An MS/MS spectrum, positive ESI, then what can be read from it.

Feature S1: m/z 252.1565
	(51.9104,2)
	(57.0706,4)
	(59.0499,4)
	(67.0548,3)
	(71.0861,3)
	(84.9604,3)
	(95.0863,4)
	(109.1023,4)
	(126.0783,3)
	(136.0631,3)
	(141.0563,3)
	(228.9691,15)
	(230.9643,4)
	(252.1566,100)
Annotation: Composition C12H23NNaO3+; not identified further. This ion alone may not settle the call. Elutes at 208 s.

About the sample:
Species: Mus musculus
Mass spectrometer: Q-Exactive
Preparation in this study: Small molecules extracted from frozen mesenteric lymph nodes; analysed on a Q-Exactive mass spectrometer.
This injection: material: mesenteric lymph node; treatment: IHH exposure in chamber; time: 4 weeks; medium: high-fat diet; latitude and longitude as deposited: 32.84 N, 117.26 W; genotype: LDLR knockout
Project: Mouse Mesenteric Lymph Node Metabolites
Tags: Mouse, Lymph Node
